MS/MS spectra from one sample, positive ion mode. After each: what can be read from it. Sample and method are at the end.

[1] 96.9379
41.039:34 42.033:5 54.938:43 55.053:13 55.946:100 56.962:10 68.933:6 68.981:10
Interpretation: Likely inorganic or metal-containing ion.

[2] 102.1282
41.040:8 44.051:7 46.065:55[C2H8N+ (loss of C4H8)] 57.070:15[C4H9+ (loss of C2H7N)] 58.066:100[C3H8N+ (loss of C3H8)] 72.081:18[C4H10N+ (loss of C2H6)] 74.097:42[C4H12N+ (loss of C2H4)] 102.128:31[C6H16N+ (precursor)]
Interpretation: Likely Triethylamine, CCN(CC)CC (C6H15N, [M+H]+). Class: Organonitrogen compounds.
Possible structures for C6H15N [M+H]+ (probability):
  Triethylamine, CCN(CC)CC (0.80)
  other (0.20)

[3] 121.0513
43.030:3 52.019:7[C3H2N+ (loss of C2H3N3)] 67.029:18[C3H3N2+ (loss of C2H2N2)] 94.040:62[C4H4N3+ (loss of HCN)] 121.051:100[C5H5N4+ (precursor)]
Interpretation: Likely Purine, c1ncc2nc[nH]c2n1 (C5H4N4, [M+H]+).
Possible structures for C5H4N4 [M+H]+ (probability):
  Purine, c1ncc2nc[nH]c2n1 (0.86)
  other (0.14)

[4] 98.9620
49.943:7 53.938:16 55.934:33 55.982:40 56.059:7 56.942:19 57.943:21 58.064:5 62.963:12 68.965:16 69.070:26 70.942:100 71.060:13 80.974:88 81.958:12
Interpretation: Likely inorganic or metal-containing ion.

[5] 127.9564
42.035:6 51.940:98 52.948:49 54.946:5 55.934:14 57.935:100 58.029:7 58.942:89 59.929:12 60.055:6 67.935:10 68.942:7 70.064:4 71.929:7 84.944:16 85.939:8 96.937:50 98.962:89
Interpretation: Likely inorganic or metal-containing ion.

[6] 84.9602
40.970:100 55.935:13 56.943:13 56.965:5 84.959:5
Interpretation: Likely inorganic or metal-containing ion.

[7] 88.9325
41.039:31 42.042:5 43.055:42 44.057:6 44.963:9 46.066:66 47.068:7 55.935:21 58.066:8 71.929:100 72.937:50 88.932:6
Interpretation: Reads as iron adduct ion (FeHO2+).

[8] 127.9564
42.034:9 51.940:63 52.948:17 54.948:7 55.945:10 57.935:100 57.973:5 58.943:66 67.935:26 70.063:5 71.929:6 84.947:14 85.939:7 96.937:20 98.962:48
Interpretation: Likely inorganic or metal-containing ion.

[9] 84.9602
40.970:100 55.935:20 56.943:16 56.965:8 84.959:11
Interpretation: Likely inorganic or metal-containing ion.

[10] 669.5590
81.069:1[C6H9+] 83.085:2[C6H11+] 92.059:2 95.085:1[C7H11+] 119.086:2[C9H11+] 137.129:2 149.129:1 243.212:2 301.213:20[C18H30NaO2+] 302.218:1 369.320:1 456.756:1 669.557:100[C45H74NaO2+ (precursor)]
Interpretation: C45H74NaO2+; most likely C45H74O2 as [M+Na]+. No structure assigned. Class: Steroids and steroid derivatives.
Possible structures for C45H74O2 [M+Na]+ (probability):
  CCCCCC=CCC=CCCCCCCCC(=O)OC1CCC2(C)C(=CCC3C2CCC2(C)C(C(C)CCC=C(C)C)CCC32)C1 (0.29)
  CCCCCC=CCC=CCCCCCC(=O)OC1CCC2(C)C(=CCC3C2CCC2(C)C(C(C)C=CC(CC)C(C)C)CCC32)C1 (0.05)
  CCC=CCC=CCC=CCCCCCC(=O)OC1CCC2(C)C(=CCC3C2CCC2(C)C(C(C)CCC(CC)C(C)C)CCC32)C1 (0.04)
  other (0.62)

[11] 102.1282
41.039:8[C3H5+ (loss of C3H11N)] 44.050:15[C2H6N+ (loss of C4H10)] 46.066:45[C2H8N+ (loss of C4H8)] 57.070:7[C4H9+ (loss of C2H7N)] 58.066:100[C3H8N+ (loss of C3H8)] 72.080:24[C4H10N+ (loss of C2H6)] 72.937:5 73.936:7 74.097:47[C4H12N+ (loss of C2H4)] 83.931:5 102.128:45[C6H16N+ (precursor)]
Interpretation: Likely Triethylamine, CCN(CC)CC (C6H15N, [M+H]+). Class: Organonitrogen compounds.
Possible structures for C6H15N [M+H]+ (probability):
  Triethylamine, CCN(CC)CC (0.80)
  other (0.20)

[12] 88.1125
41.039:51[C3H5+ (loss of C2H9N)] 43.054:50[C3H7+ (loss of C2H7N)] 44.051:11 46.066:100[C2H8N+ (loss of C3H6)] 60.081:5[C3H10N+ (loss of C2H4)] 88.112:5[C5H14N+ (precursor)]
Interpretation: C5H14N+; most likely C5H13N as [M+H]+. No structure assigned. Class: Organonitrogen compounds.
Possible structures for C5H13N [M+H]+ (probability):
  N-ethylpropan-1-amine, CCCNCC (0.16)
  N,N-dimethylpropan-1-amine, CCCN(C)C (0.08)
  N-ethylpropan-2-amine, CCNC(C)C (0.04)
  methanidyl-methyl-propan-2-ylazanium, [CH2-][NH+](C)C(C)C (0.03)
  other (0.69)

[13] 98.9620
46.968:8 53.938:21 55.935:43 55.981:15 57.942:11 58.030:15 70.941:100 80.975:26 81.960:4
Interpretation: Likely inorganic or metal-containing ion.

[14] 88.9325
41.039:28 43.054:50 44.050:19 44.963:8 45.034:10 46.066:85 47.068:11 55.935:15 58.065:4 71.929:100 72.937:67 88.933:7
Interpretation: Reads as iron adduct ion (FeHO2+).

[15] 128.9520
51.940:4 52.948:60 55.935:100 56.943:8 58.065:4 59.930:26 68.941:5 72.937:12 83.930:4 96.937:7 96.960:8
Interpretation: Likely inorganic or metal-containing ion.

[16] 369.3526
46.066:18 81.070:47[C6H9+] 95.086:48[C7H11+] 97.101:22[C7H13+] 107.086:30[C8H11+] 109.101:63[C8H13+] 123.116:41[C9H15+] 135.117:52[C10H15+] 147.117:95[C11H15+] 149.132:33[C11H17+] 161.133:100[C12H17+] 175.147:53[C13H19+] 189.163:35[C14H21+] 215.180:20[C16H23+] 229.194:21[C17H25+] 243.209:17 259.244:19 369.352:87[C27H45+ (precursor)]
Interpretation: Tentatively Cholesterol, CC(C)CCCC(C)C1CCC2C3CC=C4CC(O)CCC4(C)C3CCC12C (C27H46O, [M+H-H2O]+). Class: Steroids and steroid derivatives.
Possible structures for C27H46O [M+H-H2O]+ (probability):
  Cholesterol, CC(C)CCCC(C)C1CCC2C3CC=C4CC(O)CCC4(C)C3CCC12C (0.59)
  other (0.41)

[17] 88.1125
41.039:50[C3H5+ (loss of C2H9N)] 43.055:51[C3H7+ (loss of C2H7N)] 44.050:13[C2H6N+ (loss of C3H8)] 46.066:100[C2H8N+ (loss of C3H6)] 55.957:13 58.066:11[C3H8N+ (loss of C2H6)] 88.112:11[C5H14N+ (precursor)]
Interpretation: C5H14N+; most likely C5H13N as [M+H]+. No structure assigned. Class: Organonitrogen compounds.
Possible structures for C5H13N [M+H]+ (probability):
  N-ethylpropan-1-amine, CCCNCC (0.16)
  N,N-dimethylpropan-1-amine, CCCN(C)C (0.08)
  N-ethylpropan-2-amine, CCNC(C)C (0.04)
  methanidyl-methyl-propan-2-ylazanium, [CH2-][NH+](C)C(C)C (0.03)
  other (0.69)

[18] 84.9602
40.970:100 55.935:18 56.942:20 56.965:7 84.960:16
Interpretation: Likely inorganic or metal-containing ion.

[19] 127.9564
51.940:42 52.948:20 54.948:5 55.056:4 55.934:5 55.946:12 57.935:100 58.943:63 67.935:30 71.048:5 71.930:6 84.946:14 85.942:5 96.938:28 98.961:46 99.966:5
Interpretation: Likely inorganic or metal-containing ion.

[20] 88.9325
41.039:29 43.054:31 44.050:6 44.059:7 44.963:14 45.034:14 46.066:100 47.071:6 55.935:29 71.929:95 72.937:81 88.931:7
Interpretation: Reads as iron adduct ion (FeHO2+).

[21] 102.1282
41.039:9[C3H5+ (loss of C3H11N)] 44.049:9[C2H6N+ (loss of C4H10)] 46.065:30[C2H8N+ (loss of C4H8)] 58.065:100[C3H8N+ (loss of C3H8)] 72.081:22[C4H10N+ (loss of C2H6)] 73.937:4 74.096:39[C4H12N+ (loss of C2H4)] 84.938:5 102.128:47[C6H16N+ (precursor)]
Interpretation: Likely Triethylamine, CCN(CC)CC (C6H15N, [M+H]+). Class: Organonitrogen compounds.
Possible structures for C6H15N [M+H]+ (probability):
  Triethylamine, CCN(CC)CC (0.80)
  other (0.20)

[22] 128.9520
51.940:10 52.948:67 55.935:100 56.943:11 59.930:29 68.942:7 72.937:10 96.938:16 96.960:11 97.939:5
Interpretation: Likely inorganic or metal-containing ion.

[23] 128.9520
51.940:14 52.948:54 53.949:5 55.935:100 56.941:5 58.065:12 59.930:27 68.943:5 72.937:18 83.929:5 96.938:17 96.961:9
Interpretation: Likely inorganic or metal-containing ion.

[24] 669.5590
46.065:1 95.084:1 119.084:1 123.117:2[C9H15+] 243.214:2 265.124:1 301.213:14[C18H30NaO2+] 302.215:3 303.231:1[C20H31O2+] 369.352:1[C27H45+] 499.977:1 571.695:1 573.775:1 573.809:1 637.302:2 651.697:1 653.434:1 669.556:100[C45H74NaO2+ (precursor)]
Interpretation: Likely the lipid CE 18:3 (C45H74O2, [M+Na]+).

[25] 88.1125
41.039:35[C3H5+ (loss of C2H9N)] 43.055:40[C3H7+ (loss of C2H7N)] 44.050:10[C2H6N+ (loss of C3H8)] 46.066:100[C2H8N+ (loss of C3H6)] 55.935:8 60.082:11[C3H10N+ (loss of C2H4)] 88.113:17[C5H14N+ (precursor)]
Interpretation: C5H14N+; most likely C5H13N as [M+H]+. No structure assigned. Class: Organonitrogen compounds.
Possible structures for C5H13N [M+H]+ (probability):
  N-ethylpropan-1-amine, CCCNCC (0.16)
  N,N-dimethylpropan-1-amine, CCCN(C)C (0.08)
  N-ethylpropan-2-amine, CCNC(C)C (0.04)
  methanidyl-methyl-propan-2-ylazanium, [CH2-][NH+](C)C(C)C (0.03)
  other (0.69)

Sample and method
Organism: Homo sapiens
MS platform: 6545 Q-TOF LC/MS
Sample metadata: dose: 10 uL injection
Dataset: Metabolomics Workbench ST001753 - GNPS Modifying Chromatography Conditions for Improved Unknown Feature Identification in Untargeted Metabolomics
